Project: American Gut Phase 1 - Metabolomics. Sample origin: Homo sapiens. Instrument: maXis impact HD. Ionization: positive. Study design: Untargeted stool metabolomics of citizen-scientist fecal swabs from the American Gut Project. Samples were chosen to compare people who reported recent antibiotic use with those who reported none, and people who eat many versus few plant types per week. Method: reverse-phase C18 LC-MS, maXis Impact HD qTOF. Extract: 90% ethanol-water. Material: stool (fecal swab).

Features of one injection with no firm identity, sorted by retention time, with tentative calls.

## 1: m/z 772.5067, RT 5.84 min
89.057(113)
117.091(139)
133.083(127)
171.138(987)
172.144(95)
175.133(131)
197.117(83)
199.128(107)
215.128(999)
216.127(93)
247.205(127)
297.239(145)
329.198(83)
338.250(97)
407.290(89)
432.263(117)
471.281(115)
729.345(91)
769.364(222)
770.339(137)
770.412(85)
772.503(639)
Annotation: Ion C37H74NO15+, likely [M+NH4]+ of C37H70O15; structure open. This scan alone may not settle the call. Confidence 0.72.
Fragment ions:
  117.091 C6H13O2+
  171.138 C10H19O2+
  175.133 C9H19O3+
  197.117 C11H17O3+
  215.128 C11H19O4+
  247.205 C17H27O+
  471.281 C21H43O11+
  772.503 precursor

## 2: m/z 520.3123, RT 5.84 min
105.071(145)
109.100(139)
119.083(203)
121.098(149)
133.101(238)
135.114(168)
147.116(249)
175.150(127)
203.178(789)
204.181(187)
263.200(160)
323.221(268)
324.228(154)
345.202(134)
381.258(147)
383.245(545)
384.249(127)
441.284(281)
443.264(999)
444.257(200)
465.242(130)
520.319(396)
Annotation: The ion is C25H46NO10+. This scan alone may not settle the call. Confidence 0.94.
Fragment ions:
  133.101 C10H13+
  147.116 C11H15+
  203.178 C15H23+
  263.200 C17H27O2+
  323.221 C19H31O4+
  324.228 C19H32O4+•
  383.245 C24H33NO3+•
  441.284 C24H41O7+
  443.264 C23H39O8+
  444.257 C22H38NO8+

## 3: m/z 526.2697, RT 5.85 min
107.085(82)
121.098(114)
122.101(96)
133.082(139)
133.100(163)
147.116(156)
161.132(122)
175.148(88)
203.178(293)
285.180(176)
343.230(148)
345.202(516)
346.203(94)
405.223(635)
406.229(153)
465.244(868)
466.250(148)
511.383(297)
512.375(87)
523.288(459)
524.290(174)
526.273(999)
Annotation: Small ions: 161.132 C12H17+, 147.116 C11H15+, 133.100 C10H13+, 107.085 C8H11+.

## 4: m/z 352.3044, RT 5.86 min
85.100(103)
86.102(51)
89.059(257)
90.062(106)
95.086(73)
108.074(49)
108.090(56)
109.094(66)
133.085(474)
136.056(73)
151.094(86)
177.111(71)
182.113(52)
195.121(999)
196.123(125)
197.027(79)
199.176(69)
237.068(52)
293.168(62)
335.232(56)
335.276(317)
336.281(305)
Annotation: Best ion formula, uncertain: C18H42NO5+. This scan alone may not settle the call.

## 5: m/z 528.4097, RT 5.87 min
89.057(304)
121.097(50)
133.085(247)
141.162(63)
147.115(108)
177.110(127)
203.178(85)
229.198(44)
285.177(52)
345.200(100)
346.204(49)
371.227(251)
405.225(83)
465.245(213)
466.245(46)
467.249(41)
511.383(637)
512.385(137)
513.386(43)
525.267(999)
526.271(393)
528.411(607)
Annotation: Best ion formula, uncertain: C26H58NO9+. This scan alone may not settle the call. Much of the strong signal is not assigned to this ion.

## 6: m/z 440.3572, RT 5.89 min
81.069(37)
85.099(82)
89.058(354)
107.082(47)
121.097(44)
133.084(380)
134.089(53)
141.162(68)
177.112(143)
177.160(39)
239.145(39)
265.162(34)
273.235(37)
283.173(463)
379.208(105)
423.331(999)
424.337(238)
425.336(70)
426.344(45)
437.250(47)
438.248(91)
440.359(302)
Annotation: Ion C22H50NO7+, likely [M+NH4]+ of C22H46O7; structure open. Likely class: Organooxygen compounds. This scan alone may not settle the call. Confidence 0.92.
Chance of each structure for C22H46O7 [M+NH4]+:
  CCCCCCCCCCOCCOCCOCCOCCOCCOCCO: 37%
  CCCCCCCCC(C)OCCOCCOCCOCCOCCOCCO (in silico): 4%
  CCCCCC(CCC)COCCOCCOCCOCCOCCOCCO: 4%
  none of these: 55%
Fragment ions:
  283.173 C12H27O7+
  423.331 C22H47O7+
  440.359 precursor

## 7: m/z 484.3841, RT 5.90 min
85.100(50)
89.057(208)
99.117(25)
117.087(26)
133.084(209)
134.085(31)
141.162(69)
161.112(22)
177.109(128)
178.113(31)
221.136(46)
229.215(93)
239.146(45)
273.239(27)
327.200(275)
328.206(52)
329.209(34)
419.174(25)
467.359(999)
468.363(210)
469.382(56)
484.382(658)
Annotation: Ion C24H54NO8+, likely [M+NH4]+ of C24H50O8; structure open. This scan alone may not settle the call. Confidence 0.70.
Chance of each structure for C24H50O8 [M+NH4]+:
  CCCCCCCCCCOCCOCCOCCOCCOCCOCCOCCO: 24%
  CCCCCCCCCCC(O)COCCOCCOCCOCCOCCOCCO: 4%
  none of these: 72%
Fragment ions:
  229.215 C14H29O2+
  327.200 C14H31O8+
  467.359 C24H51O8+
  484.382 precursor

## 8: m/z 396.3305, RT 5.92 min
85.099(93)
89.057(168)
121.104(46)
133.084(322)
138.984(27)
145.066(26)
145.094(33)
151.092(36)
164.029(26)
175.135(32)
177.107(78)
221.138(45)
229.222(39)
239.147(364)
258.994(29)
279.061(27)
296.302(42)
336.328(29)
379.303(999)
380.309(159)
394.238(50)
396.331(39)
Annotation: [M+NH4]+ of C20H42O6; a weak lead is 2-[2-[2-[2-(2-decoxyethoxy)ethoxy]ethoxy]ethoxy]ethanol, CCCCCCCCCCOCCOCCOCCOCCOCCO or something close to it. This scan alone may not settle the call. Confidence 0.52.
Chance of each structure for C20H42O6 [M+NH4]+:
  2-[2-[2-[2-(2-decoxyethoxy)ethoxy]ethoxy]ethoxy]ethanol, CCCCCCCCCCOCCOCCOCCOCCOCCO: 52%
  CCCCC(C)CCCCOCCOCCOCCOCCOCCO: 6%
  CCCCCC(CCC)COCCOCCOCCOCCOCCO: 4%
  none of these: 38%
Fragment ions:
  239.147 C10H23O6+
  379.303 C20H43O6+
  396.331 precursor

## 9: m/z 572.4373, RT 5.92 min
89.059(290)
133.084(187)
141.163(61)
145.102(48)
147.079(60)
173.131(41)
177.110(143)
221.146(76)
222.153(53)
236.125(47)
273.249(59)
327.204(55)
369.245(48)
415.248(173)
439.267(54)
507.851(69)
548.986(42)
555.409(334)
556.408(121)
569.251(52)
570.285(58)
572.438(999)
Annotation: Best ion formula, uncertain: C28H62NO10+. This scan alone may not settle the call.

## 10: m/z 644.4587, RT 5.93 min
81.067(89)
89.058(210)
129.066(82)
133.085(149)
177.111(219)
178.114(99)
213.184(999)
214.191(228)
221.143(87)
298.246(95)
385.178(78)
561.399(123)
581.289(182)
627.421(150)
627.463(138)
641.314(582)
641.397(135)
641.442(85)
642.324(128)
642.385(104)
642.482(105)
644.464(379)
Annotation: The ion is C31H66NO12+. This scan alone may not settle the call.

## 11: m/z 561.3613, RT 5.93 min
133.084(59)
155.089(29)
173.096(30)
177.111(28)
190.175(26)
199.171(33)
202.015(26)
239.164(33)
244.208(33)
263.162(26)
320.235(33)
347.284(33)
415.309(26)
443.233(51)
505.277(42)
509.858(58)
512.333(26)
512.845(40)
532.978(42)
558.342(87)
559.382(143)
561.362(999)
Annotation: The ion is C27H54NaO10+. This ion alone may not settle the call.

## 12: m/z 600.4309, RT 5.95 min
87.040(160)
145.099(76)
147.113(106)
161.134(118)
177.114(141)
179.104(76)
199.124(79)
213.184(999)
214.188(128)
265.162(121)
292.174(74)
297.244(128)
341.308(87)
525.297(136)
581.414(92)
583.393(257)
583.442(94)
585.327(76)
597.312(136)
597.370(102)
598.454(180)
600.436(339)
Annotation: The ion is C29H62NO11+. This scan alone may not settle the call.

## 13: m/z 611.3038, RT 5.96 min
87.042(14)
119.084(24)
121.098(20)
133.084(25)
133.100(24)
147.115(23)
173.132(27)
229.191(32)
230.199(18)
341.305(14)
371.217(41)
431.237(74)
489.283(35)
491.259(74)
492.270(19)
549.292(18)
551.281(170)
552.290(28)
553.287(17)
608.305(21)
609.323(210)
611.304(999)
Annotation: Best ion formula, uncertain: C29H48NaO12+. This scan alone may not settle the call. Confidence 0.86.
Fragment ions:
  133.100 C10H13+
  173.132 C13H17+
  341.305 C21H41O3+
  371.217 C21H32NaO4+
  431.237 C23H36NaO6+
  491.259 C25H40NaO8+
  549.292 C26H45O12+
  551.281 C27H44NaO10+
  611.304 precursor

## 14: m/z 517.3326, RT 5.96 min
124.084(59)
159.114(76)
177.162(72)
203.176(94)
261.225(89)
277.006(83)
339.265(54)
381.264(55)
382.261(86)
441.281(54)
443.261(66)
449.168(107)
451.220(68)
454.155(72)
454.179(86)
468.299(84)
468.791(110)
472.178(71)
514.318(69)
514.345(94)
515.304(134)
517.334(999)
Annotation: Best ion formula, uncertain: C29H50NaO4S+.

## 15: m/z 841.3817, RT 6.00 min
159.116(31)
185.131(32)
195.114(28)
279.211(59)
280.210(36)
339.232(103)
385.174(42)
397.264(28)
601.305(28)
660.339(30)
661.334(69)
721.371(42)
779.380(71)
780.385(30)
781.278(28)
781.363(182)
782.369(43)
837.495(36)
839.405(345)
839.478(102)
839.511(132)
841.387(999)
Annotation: Best ion formula, uncertain: C39H62NaO18+. This ion alone may not settle the call.

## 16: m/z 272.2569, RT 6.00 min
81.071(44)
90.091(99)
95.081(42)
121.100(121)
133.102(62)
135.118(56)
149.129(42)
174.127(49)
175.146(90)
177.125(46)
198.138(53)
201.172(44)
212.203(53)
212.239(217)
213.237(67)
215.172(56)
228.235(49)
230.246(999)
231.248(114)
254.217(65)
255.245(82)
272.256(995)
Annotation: The ion is C16H34NO2+. This scan alone may not settle the call.

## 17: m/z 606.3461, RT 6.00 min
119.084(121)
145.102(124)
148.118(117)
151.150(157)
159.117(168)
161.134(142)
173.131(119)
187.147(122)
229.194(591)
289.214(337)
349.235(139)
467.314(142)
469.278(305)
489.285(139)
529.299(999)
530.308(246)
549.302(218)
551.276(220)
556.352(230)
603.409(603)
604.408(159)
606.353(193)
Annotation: Best ion formula, uncertain: C29H52NO12+. This scan alone may not settle the call. Confidence 0.77.
Fragment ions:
  145.102 C11H13+
  159.117 C12H15+
  173.131 C13H17+
  187.147 C14H19+
  229.194 C17H25+
  289.214 C19H29O2+
  349.235 C21H33O4+
  469.278 C25H41O8+
  489.285 C28H41O7+
  529.299 C27H45O10+
  530.308 C27H46O10+•
  606.353 precursor

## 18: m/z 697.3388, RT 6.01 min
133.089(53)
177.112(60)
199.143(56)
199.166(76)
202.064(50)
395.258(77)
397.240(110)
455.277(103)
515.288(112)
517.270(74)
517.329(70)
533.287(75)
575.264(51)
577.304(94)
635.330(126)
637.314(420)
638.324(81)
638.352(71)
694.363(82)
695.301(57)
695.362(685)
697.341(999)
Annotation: Best ion formula, uncertain: C33H54NaO14+. This scan alone may not settle the call.

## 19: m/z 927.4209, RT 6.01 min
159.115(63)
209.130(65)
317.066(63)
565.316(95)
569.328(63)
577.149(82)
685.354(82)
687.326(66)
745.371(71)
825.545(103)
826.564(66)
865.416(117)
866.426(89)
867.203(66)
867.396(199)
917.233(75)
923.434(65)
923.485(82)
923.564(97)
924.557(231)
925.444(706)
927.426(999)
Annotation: Mass differences fit C2H4O2 to 867.396.

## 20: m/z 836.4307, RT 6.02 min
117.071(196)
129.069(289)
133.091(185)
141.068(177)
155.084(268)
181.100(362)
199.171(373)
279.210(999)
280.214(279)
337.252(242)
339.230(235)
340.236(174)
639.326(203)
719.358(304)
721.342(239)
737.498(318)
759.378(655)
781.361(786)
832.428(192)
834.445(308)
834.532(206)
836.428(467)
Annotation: Best ion formula, uncertain: C39H66NO18+. This scan alone may not settle the call.

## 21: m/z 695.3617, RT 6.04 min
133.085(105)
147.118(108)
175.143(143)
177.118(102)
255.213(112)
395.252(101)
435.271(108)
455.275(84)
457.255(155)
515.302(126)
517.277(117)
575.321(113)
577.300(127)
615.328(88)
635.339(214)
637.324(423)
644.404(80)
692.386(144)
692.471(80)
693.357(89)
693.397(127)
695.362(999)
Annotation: The ion is C36H55O13+. This scan alone may not settle the call.

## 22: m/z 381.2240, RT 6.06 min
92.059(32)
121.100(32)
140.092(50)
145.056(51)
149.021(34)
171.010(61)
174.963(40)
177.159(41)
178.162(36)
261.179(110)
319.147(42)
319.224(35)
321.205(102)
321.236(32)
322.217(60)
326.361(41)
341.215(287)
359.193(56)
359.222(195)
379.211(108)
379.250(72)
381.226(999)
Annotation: Best ion formula, uncertain: C19H34NaO6+. This scan alone may not settle the call.
